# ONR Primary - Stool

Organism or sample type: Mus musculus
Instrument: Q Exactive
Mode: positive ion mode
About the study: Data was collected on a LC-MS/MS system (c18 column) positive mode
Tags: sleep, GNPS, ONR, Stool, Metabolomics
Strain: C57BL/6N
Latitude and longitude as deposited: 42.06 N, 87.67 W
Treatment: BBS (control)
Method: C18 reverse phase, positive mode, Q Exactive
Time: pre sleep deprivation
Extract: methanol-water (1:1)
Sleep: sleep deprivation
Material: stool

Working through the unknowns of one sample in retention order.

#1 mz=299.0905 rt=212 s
# very strong (over 50%)
107.049 [C7H7O+ loss of C10H8O4]
# strong (15 to 50%)
239.070 [C15H11O3+ loss of C2H4O2]	253.085 [C16H13O3+ loss of CH2O2]
# medium (4 to 15%)
81.070 [C6H9+]	84.081	161.059 [C10H9O2+ loss of C7H6O3]	193.050 [C10H9O4+ loss of C7H6O]	253.195	281.080 [C17H13O4+ loss of H2O]
# weak (up to 4%)
86.097	130.065	145.101	183.080	187.038	205.050	225.091	281.189	299.091 [precursor]
ID: Likely formula C17H14O5 ([M+H]+, ion C17H15O5+). Confidence 0.82.
Possible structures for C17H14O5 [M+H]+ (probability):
- O=C1C=C(c2ccc(O)cc2O)C(Cc2ccc(O)cc2)O1: 0.49
- O=C(O)C=C1c2ccc(O)cc2OC1Cc1ccc(O)cc1: 0.04
- O=C1OC(Cc2ccc(O)cc2)C(c2ccc(O)cc2)=C1O: 0.03
- not listed: 0.44

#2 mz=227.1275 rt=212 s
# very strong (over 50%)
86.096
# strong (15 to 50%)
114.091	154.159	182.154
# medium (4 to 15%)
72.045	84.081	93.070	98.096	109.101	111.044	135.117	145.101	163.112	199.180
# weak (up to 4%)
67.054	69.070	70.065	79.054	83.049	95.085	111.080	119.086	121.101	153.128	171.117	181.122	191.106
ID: By mass alone: 163.112 C11H15O+, 135.117 C10H15+, 111.044 C6H7O2+, 98.096 C6H12N+, 93.070 C7H9+, 86.096 C5H12N+, 84.081 C5H10N+.

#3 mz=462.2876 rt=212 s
# very strong (over 50%)
150.058 [C5H12NO2S+]
# strong (15 to 50%)
104.053 [C4H10NS+]	133.032 [C5H9O2S+]
# medium (4 to 15%)
56.050 [C3H6N+]	67.055 [C5H7+]	79.054 [C6H7+]	81.070 [C6H9+]	84.081 [C5H10N+]	95.086 [C7H11+]	102.055 [C4H8NO2+]	121.101 [C9H13+]	136.061	189.112 [C9H17O4+]
# weak (up to 4%)
55.055	71.086	83.086	97.101	107.085	120.081	135.080	135.116	147.116	219.115	268.011	272.167	456.983
ID: Best ion formula, uncertain: C23H44NO6S+. Confidence 0.72.

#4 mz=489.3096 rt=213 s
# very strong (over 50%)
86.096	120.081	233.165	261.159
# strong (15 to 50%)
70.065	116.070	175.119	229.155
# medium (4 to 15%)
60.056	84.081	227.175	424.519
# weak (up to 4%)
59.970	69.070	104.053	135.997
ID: By mass alone: 120.081 C8H10N+, 116.070 C5H10NO2+, 86.096 C5H12N+, 84.081 C5H10N+, 70.065 C4H8N+. Formula candidates: C23H45N4O5S+ (score 0.18, explains 95%).

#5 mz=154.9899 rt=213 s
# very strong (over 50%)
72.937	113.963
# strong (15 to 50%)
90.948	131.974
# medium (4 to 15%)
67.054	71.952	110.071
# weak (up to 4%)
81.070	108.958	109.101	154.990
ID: Reads as inorganic or metal-containing ion. Confidence 0.80.

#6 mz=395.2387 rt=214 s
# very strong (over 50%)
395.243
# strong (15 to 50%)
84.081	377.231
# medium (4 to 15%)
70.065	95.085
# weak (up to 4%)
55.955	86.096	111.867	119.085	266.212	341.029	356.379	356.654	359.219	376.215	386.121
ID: By mass alone: 119.085 C9H11+, 95.085 C7H11+, 86.096 C5H12N+, 84.081 C5H10N+, 70.065 C4H8N+.

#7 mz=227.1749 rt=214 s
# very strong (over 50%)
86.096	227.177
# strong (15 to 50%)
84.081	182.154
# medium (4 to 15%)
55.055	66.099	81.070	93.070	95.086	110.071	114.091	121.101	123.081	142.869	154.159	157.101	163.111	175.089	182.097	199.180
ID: Precursor loses CO to 199.180, CH3NO to 182.154. Formula candidates: C12H23N2O2+ (score 0.82, explains 72%). If C12H23N2O2+: fragments: 199.180 C11H23N2O+, 182.154 C11H20NO+, 163.111 C11H15O+, 154.159 C10H20N+, 123.081 C8H11O+, 121.101 C9H13+, 114.091 C6H12NO+, 95.086 C7H11+, 93.070 C7H9+, 86.096 C5H12N+, 84.081 C5H10N+, 81.070 C6H9+, 55.055 C4H7+.

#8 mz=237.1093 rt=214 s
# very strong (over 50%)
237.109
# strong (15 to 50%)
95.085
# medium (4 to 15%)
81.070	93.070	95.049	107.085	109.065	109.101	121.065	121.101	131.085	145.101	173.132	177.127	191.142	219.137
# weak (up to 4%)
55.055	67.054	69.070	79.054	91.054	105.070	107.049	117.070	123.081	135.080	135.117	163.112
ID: By mass alone: 135.117 C10H15+, 123.081 C8H11O+, 121.101 C9H13+, 109.101 C8H13+, 109.065 C7H9O+, 107.085 C8H11+, 95.085 C7H11+, 95.049 C6H7O+, 93.070 C7H9+, 81.070 C6H9+, 79.054 C6H7+, 69.070 C5H9+, 67.054 C5H7+, 55.055 C4H7+.

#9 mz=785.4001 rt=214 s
# very strong (over 50%)
132.084 [C6H14NS+]
# strong (15 to 50%)
84.081 [C5H10N+]	288.136	387.204
# medium (4 to 15%)
70.065 [C4H8N+]	213.123
# weak (up to 4%)
126.161	133.088	633.008
ID: Best ion formula, uncertain: C38H57N8O8S+. Confidence 0.80.

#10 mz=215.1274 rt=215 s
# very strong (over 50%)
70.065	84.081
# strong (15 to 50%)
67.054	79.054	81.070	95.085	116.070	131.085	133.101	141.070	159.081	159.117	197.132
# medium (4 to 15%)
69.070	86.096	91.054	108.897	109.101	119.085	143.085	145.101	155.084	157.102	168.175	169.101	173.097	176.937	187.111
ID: Precursor loses C6H10O4 to 69.070. By mass alone: 109.101 C8H13+, 95.085 C7H11+, 86.096 C5H12N+, 84.081 C5H10N+, 81.070 C6H9+, 79.054 C6H7+, 70.065 C4H8N+, 69.070 C5H9+, 67.054 C5H7+.

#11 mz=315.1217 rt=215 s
# very strong (over 50%)
133.065 [C9H9O+ loss of C9H10O4]
# strong (15 to 50%)
107.049 [C7H7O+]	149.060 [C9H9O2+ loss of C9H10O3]	297.111 [C18H17O4+ loss of H2O]
# medium (4 to 15%)
105.070 [C8H9+]	123.044 [C7H7O2+ loss of C11H12O3]	145.065 [C10H9O+ loss of C8H10O4]	165.054 [C9H9O3+ loss of C9H10O2]	279.101 [C18H15O3+ loss of 2 H2O]	315.122 [precursor]
# weak (up to 4%)
121.065	134.068	161.059	175.075	203.070	251.107	261.091
ID: [M+H]+ of C18H18O5; a weak lead is 6-Hydroxyenterolactone, O=C1OCC(Cc2cccc(O)c2)C1Cc1cc(O)ccc1O or something close to it. Likely class: Furanoid lignans. Confidence 0.52.
Possible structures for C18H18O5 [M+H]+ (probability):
- 5-Hydroxyenterolactone, O=C1OCC(Cc2cccc(O)c2)C1Cc1cc(O)cc(O)c1: 0.26
- 4'-Hydroxyenterolactone, O=C1OCC(Cc2ccc(O)c(O)c2)C1Cc1cccc(O)c1: 0.10
- 4-Hydroxyenterolactone, O=C1OCC(Cc2cccc(O)c2)C1Cc1ccc(O)c(O)c1: 0.08
- 6'-Hydroxyenterolactone, O=C1OCC(Cc2cc(O)ccc2O)C1Cc1cccc(O)c1: 0.04
- 6-Hydroxyenterolactone, O=C1OCC(Cc2cccc(O)c2)C1Cc1cc(O)ccc1O: 0.04
- not listed: 0.48

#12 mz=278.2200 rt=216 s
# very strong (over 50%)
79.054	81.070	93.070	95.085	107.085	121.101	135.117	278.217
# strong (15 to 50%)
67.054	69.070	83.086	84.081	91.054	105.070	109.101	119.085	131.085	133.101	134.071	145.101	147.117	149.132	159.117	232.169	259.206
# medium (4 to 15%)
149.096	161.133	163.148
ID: By mass alone: 109.101 C8H13+, 95.085 C7H11+, 84.081 C5H10N+, 83.086 C6H11+, 81.070 C6H9+, 69.070 C5H9+, 67.054 C5H7+.

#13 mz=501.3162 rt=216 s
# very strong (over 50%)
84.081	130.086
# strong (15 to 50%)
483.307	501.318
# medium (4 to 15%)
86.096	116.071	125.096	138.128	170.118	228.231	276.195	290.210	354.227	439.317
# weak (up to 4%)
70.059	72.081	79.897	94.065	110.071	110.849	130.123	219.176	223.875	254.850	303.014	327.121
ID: Precursor loses H2O to 483.307. Formula candidates: C25H45N2O8+ (score 0.83, explains 78%). The first would be C25H44N2O8 as [M+H]+. If C25H45N2O8+: peaks explained: 483.307 C25H43N2O7+, 439.317 C24H43N2O5+, 354.227 C19H32NO5+, 290.210 C18H28NO2+, 276.195 C17H26NO2+, 170.118 C9H16NO2+, 138.128 C9H16N+, 130.086 C6H12NO2+, 125.096 C8H13O+, 116.071 C5H10NO2+, 86.096 C5H12N+, 84.081 C5H10N+.

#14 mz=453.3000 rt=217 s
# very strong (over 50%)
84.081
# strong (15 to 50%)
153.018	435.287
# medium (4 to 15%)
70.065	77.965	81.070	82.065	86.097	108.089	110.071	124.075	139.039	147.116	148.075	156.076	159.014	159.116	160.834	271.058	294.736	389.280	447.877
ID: By mass alone: 159.116 C12H15+, 156.076 C6H10N3O2+, 147.116 C11H15+, 139.039 C7H7O3+, 124.075 C7H10NO+, 110.071 C5H8N3+, 86.097 C5H12N+, 84.081 C5H10N+, 82.065 C5H8N+, 81.070 C6H9+, 70.065 C4H8N+.

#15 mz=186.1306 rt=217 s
# very strong (over 50%)
186.131 [precursor]
# strong (15 to 50%)
56.050 [C3H6N+ loss of C7H14S]	74.006 [C2H4NS+ loss of C8H16]	145.101	165.151
# medium (4 to 15%)
55.055 [C4H7+ loss of C6H13NS]	67.055 [C5H7+ loss of C5H13NS]	69.070 [C5H9+ loss of C5H11NS]	70.065 [C4H8N+ loss of C6H12S]	79.055 [C6H7+ loss of C4H13NS]	81.070 [C6H9+ loss of C4H11NS]	83.086 [C6H11+ loss of C4H9NS]	84.081 [C5H10N+ loss of C5H10S]	88.022 [C3H6NS+ loss of C7H14]	93.070 [C7H9+ loss of C3H11NS]	117.070	131.085	143.085	159.116	163.116
# weak (up to 4%)
84.960	93.037	105.070	127.033	127.899	129.070	138.055	164.145
ID: Best ion formula, uncertain: C10H20NS+. Confidence 0.55.

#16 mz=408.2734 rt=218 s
# very strong (over 50%)
408.274 [precursor]
# medium (4 to 15%)
84.081 [C5H10N+]
# weak (up to 4%)
59.966	63.069	70.065 [C4H8N+]	81.070 [C6H9+]	83.085 [C6H11+]	86.096 [C5H12N+]	107.086 [C8H11+]	170.060 [C11H8NO+]	250.188	278.209	294.256	308.222 [C18H30NO3+ loss of C5H8O2]
ID: Best ion formula, uncertain: C23H38NO5+. Confidence 0.74.
Possible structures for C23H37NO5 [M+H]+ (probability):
- CCCC=CC=CC=C(C)C1OCC(C)C(OC)C1OC(=O)CNCCC(C)=O: 0.08
- CCCCCC(O)CC(CCc1ccc(O)c(OC2CCNCC2)c1)OC(C)=O: 0.04
- not listed: 0.88

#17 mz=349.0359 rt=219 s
# very strong (over 50%)
84.081 [C5H10N+]	220.206
# strong (15 to 50%)
81.070 [C6H9+]	93.070 [C7H9+]	95.085 [C7H11+]	119.085 [C9H11+]	130.086 [C6H12NO2+]	173.096	331.227
# medium (4 to 15%)
55.055 [C4H7+]	79.054 [C6H7+]	86.097	105.070 [C8H9+]	107.086 [C8H11+]	109.064 [C7H9O+]	109.101 [C8H13+]	121.101 [C9H13+]	123.116	135.117	137.046 [C5H5N4O+]	143.086	145.102	157.101	161.132	250.105	295.203	313.216	331.191
ID: Ion formula C12H14KN4O4S+; adduct and structure open. Likely class: Benzene and substituted derivatives. This ion alone may not settle the call. Confidence 0.95.

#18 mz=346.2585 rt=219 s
# very strong (over 50%)
60.045 [C2H6NO+]
# strong (15 to 50%)
136.039 [C7H6NO2+]	142.123 [C8H16NO+]	346.260 [precursor]
# medium (4 to 15%)
84.081 [C5H10N+]	95.086 [C7H11+]	109.101 [C8H13+]	130.123 [C7H16NO+]	132.081 [C9H10N+]	139.112 [C9H15O+]	149.060 [C9H9O2+ loss of C9H27NO3]	154.050 [C7H8NO3+ loss of C11H28O2]	160.134 [C8H18NO2+ loss of C10H18O3]	173.118 [C9H17O3+ loss of C9H19NO2]	175.113 [C12H15O+ loss of C6H21NO4]	193.086	196.133	211.134	328.250
# weak (up to 4%)
71.086	97.102	99.081	111.081	119.086	157.102	179.106	214.143	293.212
ID: Likely formula C18H35NO5 ([M+H]+, ion C18H36NO5+). This scan alone may not settle the call. Confidence 0.81.

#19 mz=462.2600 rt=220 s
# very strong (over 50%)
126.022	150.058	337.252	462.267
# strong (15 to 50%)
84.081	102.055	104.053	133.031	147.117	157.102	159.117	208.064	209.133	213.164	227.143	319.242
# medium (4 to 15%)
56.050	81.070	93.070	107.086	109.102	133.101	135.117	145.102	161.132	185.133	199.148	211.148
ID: By mass alone: 157.102 C12H13+, 147.117 C11H15+, 145.102 C11H13+, 135.117 C10H15+, 133.101 C10H13+, 109.102 C8H13+, 107.086 C8H11+, 102.055 C4H8NO2+, 93.070 C7H9+, 84.081 C5H10N+, 81.070 C6H9+, 56.050 C3H6N+.
